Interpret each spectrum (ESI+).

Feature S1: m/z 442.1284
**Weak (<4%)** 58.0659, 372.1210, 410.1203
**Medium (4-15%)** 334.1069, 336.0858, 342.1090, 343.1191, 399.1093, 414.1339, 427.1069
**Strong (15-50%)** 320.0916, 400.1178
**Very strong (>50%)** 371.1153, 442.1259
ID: Mass differences fit CO to 414.1339, C2H2O to 400.1178. Energy setting: 27.5.

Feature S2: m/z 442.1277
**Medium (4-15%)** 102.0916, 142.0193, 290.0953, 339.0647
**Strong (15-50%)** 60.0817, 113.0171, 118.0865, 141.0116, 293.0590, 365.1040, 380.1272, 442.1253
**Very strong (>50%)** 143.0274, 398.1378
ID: Mass differences fit CO2 to 398.1378. Tentative formulas, best first: C18H24N3O8S+ 0.63. The first would be C18H23N3O8S as [M+H]+. Assuming C18H24N3O8S+: peaks explained: 398.1378 C17H24N3O6S+, 380.1272 C17H22N3O5S+, 339.0647 C14H15N2O6S+, 293.0590 C13H13N2O4S+, 290.0953 C14H16N3O2S+, 143.0274 C5H7N2OS+, 141.0116 C5H5N2OS+, 118.0865 C5H12NO2+, 113.0171 C4H5N2S+, 102.0916 C5H12NO+, 60.0817 C3H10N+. Energy setting: 27.5.

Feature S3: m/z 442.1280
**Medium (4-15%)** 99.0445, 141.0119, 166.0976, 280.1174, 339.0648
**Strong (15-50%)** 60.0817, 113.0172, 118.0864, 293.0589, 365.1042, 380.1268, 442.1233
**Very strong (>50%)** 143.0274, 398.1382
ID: Mass differences fit CO2 to 398.1382. Tentative formulas, best first: C18H24N3O8S+ 0.64. The first would be C18H23N3O8S as [M+H]+. Assuming C18H24N3O8S+: peaks explained: 398.1382 C17H24N3O6S+, 380.1268 C17H22N3O5S+, 339.0648 C14H15N2O6S+, 293.0589 C13H13N2O4S+, 280.1174 C14H18NO5+, 166.0976 C8H12N3O+, 143.0274 C5H7N2OS+, 141.0119 C5H5N2OS+, 118.0864 C5H12NO2+, 113.0172 C4H5N2S+, 99.0445 C5H7O2+, 60.0817 C3H10N+. Energy setting: 27.5.

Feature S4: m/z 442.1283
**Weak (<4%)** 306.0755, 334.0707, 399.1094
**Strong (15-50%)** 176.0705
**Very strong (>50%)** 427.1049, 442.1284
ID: Tentative formulas, best first: C18H24N3O8S+ 0.55. The first would be C18H23N3O8S as [M+H]+. Assuming C18H24N3O8S+: peaks explained: 334.0707 C11H16N3O7S+, 306.0755 C10H16N3O6S+, 176.0705 C10H10NO2+. Energy setting: 27.5.

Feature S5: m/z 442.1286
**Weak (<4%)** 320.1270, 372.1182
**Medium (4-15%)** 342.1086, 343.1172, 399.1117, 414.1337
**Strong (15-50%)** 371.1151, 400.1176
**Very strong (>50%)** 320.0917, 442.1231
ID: Mass differences fit CO to 414.1337, C2H2O to 400.1176. Tentative formulas, best first: C18H24N3O8S+ 0.21. Energy setting: 27.5.

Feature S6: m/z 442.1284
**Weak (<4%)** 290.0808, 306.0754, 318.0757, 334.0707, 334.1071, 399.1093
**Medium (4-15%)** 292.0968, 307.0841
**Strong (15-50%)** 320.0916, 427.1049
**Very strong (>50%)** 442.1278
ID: Tentative composition C26H20NO6+. Energy setting: 27.5.
Annotated peaks: 442.1278 = precursor; 427.1049 = C25H17NO6+•; 334.1071 = C20H16NO4+; 334.0707 = C19H12NO5+; 320.0916 = C19H14NO4+; 318.0757 = C19H12NO4+; 307.0841 = C18H13NO4+•; 306.0754 = C18H12NO4+; 292.0968 = C18H14NO3+; 290.0808 = C18H12NO3+

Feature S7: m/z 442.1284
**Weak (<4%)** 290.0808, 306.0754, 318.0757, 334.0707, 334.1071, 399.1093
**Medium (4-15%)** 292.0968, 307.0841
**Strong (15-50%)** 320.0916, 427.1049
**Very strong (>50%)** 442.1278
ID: Tentative composition C26H20NO6+. Energy setting: 27.5.
Annotated peaks: 442.1278 = precursor; 427.1049 = C25H17NO6+•; 334.1071 = C20H16NO4+; 334.0707 = C19H12NO5+; 320.0916 = C19H14NO4+; 318.0757 = C19H12NO4+; 307.0841 = C18H13NO4+•; 306.0754 = C18H12NO4+; 292.0968 = C18H14NO3+; 290.0808 = C18H12NO3+

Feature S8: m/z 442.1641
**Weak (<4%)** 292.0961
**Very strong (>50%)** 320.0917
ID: Likely formula C27H23NO5 ([M+H]+, ion C27H24NO5+). Likely class: Benzopyrans. Energy setting: 27.5.
Annotated peaks: 320.0917 = C19H14NO4+
Candidates for C27H23NO5 [M+H]+, with the chance of each: CCOc1ccc(C2c3c(oc4ccc(C)cc4c3=O)C(=O)N2c2ccc(OC)cc2)cc1 (0.08); CCOc1ccc(C2c3c(oc4ccc(C)cc4c3=O)C(=O)N2c2cccc(OC)c2)cc1 (0.07); none of these (0.85)

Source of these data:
Organism listed for the study: Coptis chinensis
Mass spectrometer: Q Exactive
Title: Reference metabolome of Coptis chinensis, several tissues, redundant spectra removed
